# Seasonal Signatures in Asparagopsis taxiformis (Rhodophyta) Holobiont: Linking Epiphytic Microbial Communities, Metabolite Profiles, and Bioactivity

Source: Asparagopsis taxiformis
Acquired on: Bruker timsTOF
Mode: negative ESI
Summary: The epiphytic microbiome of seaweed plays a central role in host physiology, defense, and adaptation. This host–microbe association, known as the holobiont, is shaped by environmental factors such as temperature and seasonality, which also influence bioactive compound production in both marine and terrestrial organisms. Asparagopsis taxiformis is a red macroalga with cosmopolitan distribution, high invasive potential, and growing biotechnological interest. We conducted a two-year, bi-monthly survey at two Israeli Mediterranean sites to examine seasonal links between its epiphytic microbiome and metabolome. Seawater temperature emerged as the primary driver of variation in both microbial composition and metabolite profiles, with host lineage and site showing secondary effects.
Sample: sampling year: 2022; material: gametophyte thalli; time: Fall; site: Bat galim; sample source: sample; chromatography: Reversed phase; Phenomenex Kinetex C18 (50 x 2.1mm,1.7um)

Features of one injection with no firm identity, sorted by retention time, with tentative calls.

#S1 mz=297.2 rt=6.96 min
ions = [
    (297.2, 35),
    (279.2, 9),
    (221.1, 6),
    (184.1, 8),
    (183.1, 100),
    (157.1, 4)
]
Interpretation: Probably FA 18:1;O, C18H34O3, as [M-H]-. This scan alone may not settle the call. Estimated probability 0.79.

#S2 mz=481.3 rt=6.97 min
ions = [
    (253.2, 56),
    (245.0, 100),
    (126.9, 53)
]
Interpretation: Probably LPG 16:1, C22H43O9P, as [M-H]-. This scan alone may not settle the call. Estimated probability 0.77.

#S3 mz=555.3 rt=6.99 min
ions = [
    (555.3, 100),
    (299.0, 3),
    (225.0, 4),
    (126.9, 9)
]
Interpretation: Tentative composition C25H47O11S-. This scan alone may not settle the call.

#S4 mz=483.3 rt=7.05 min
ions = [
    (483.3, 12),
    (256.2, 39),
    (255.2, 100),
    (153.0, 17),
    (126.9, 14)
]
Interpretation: Probably LPG 16:0, C22H45O9P, as [M-H]-. This scan alone may not settle the call. Estimated probability 0.77.

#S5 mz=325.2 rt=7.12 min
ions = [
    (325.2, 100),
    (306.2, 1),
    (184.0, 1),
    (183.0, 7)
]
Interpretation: Ion C18H29O3S-, likely [M-H]- of C18H30O3S; structure open. Class: Benzene and substituted derivatives. This scan alone may not settle the call. Estimated probability 0.93.
Possible structures for C18H30O3S [M-H]- (probability): 4-dodecan-3-ylbenzenesulfonic acid, CCCCCCCCCC(CC)c1ccc(S(=O)(=O)O)cc1, p=16%; 4-dodecan-6-ylbenzenesulfonic acid, CCCCCCC(CCCCC)c1ccc(S(=O)(=O)O)cc1, p=11%; 4-dodecan-2-ylbenzenesulfonic acid, CCCCCCCCCCC(C)c1ccc(S(=O)(=O)O)cc1, p=6%; Dodecylbenzenesulfonic acid, CCCCCCCCCCCCc1ccc(S(=O)(=O)O)cc1, p=5%; none of these, p=62%

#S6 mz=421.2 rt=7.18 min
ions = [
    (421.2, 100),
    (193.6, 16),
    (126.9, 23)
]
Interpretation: Tentative composition C20H37O7S-. This scan alone may not settle the call.

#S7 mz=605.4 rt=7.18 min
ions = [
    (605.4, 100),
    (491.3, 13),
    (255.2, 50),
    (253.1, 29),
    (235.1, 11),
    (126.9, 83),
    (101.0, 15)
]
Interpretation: Tentative composition C30H53O12-. This scan alone may not settle the call.

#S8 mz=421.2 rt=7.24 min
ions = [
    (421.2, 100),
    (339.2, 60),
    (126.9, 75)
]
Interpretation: Tentative composition C20H37O7S-. This scan alone may not settle the call.

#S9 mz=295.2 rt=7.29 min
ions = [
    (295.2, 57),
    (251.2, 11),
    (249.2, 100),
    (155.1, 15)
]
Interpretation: Ion C18H31O3-, likely [M-H]- of C18H32O3; structure open. Class: Fatty Acyls. This scan alone may not settle the call. Estimated probability 0.89.

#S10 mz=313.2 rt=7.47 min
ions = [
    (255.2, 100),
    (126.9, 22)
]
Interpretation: The ion is C18H33O4-. This scan alone may not settle the call.

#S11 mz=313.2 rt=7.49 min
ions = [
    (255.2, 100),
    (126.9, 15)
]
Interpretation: Ion C18H33O4-, likely [M-H]- of C18H34O4; structure open. This scan alone may not settle the call. Estimated probability 0.83.
Possible structures for C18H34O4 [M-H]- (probability): 2-hexadecanoyloxyacetic acid, CCCCCCCCCCCCCCCC(=O)OCC(=O)O, p=16%; none of these, p=84%

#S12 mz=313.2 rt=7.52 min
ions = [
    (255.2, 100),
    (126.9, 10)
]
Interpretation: Ion C18H33O4-, likely [M-H]- of C18H34O4; structure open. This scan alone may not settle the call. Estimated probability 0.83.
Possible structures for C18H34O4 [M-H]- (probability): 2-hexadecanoyloxyacetic acid, CCCCCCCCCCCCCCCC(=O)OCC(=O)O, p=16%; none of these, p=84%

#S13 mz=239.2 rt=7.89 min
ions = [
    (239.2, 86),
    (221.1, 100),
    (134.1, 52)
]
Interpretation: The ion is C15H27O2-. This scan alone may not settle the call.

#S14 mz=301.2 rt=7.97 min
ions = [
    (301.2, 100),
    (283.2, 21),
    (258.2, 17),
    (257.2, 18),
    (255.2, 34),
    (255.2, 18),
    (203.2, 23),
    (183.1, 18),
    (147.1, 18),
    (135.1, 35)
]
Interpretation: The ion is C20H29O2-. This scan alone may not settle the call.

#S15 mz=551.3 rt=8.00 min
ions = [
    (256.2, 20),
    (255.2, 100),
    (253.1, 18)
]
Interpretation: A weak lead: MGMG 16:0, C25H48O9, [M+CH3COO]-. This ion alone may not settle the call. Estimated probability 0.62.

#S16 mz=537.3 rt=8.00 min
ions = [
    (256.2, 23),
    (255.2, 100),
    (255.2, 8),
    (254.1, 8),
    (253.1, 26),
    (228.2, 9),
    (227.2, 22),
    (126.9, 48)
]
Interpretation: Tentative composition C26H49O11-. This ion alone may not settle the call.

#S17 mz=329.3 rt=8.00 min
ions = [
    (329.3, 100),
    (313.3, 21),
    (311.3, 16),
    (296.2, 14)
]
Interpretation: Tentative composition C20H39O3-. The selected precursor is its M+2 isotope peak.

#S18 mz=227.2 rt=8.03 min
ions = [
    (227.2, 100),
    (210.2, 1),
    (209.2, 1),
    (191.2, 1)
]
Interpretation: Ion C14H27O2-, likely [M-H]- of C14H28O2; structure open. This scan alone may not settle the call. Estimated probability 0.71.

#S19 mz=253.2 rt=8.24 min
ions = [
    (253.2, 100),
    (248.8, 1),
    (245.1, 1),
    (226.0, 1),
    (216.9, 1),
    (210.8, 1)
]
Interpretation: The ion is C16H29O2-. This scan alone may not settle the call.

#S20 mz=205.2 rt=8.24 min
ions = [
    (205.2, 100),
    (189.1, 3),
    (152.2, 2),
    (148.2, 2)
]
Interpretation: The ion is C14H21O-. This scan alone may not settle the call.

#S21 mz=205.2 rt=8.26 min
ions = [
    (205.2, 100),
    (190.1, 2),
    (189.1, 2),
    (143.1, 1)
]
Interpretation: The ion is C14H21O-. This scan alone may not settle the call.

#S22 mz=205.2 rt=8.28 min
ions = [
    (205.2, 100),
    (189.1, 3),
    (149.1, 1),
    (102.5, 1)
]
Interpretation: The ion is C14H21O-. This scan alone may not settle the call.

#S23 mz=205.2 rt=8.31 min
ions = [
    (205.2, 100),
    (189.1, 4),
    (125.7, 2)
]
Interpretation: The ion is C14H21O-. This scan alone may not settle the call.

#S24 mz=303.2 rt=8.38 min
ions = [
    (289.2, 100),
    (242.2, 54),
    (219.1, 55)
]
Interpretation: The ion is C20H31O2-. This scan alone may not settle the call.

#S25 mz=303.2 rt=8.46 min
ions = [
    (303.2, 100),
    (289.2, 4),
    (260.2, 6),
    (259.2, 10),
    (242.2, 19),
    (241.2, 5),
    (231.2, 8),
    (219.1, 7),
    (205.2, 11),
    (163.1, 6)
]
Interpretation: The ion is C20H31O2-. This scan alone may not settle the call.

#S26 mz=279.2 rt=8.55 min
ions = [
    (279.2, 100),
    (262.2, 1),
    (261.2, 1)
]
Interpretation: The ion is C18H31O2-. This scan alone may not settle the call.

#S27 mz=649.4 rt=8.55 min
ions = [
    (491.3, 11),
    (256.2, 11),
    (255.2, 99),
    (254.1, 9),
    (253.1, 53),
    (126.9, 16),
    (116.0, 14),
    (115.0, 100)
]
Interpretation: The ion is C32H57O13-. This scan alone may not settle the call.

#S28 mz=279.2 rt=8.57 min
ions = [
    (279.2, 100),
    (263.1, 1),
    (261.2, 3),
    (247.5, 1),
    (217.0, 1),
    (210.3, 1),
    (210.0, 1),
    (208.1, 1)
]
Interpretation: The ion is C18H31O2-. This scan alone may not settle the call.

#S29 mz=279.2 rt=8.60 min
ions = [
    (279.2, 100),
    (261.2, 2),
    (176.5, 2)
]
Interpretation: The ion is C18H31O2-. This scan alone may not settle the call.

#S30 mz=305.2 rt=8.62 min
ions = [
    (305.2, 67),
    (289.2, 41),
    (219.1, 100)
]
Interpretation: Tentative composition C15H29O6-. This scan alone may not settle the call. Estimated probability 0.79.

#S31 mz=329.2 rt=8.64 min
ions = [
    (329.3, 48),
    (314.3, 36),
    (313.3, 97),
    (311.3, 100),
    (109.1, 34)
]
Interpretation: Tentative composition C22H33O2-. This scan alone may not settle the call. The spectrum may be mixed.

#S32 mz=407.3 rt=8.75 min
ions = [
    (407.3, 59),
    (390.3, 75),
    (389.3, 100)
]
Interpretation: Tentative composition C20H39O8-. This scan alone may not settle the call. Estimated probability 0.82.

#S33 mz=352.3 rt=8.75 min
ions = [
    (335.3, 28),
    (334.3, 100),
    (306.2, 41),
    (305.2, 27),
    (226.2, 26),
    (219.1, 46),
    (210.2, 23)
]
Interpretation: The ion is C22H42NO2-. This scan alone may not settle the call.

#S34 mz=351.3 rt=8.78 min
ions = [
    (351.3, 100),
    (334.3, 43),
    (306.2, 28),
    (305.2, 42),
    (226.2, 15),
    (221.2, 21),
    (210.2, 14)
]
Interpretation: Tentative composition C22H39O3-. This scan alone may not settle the call.
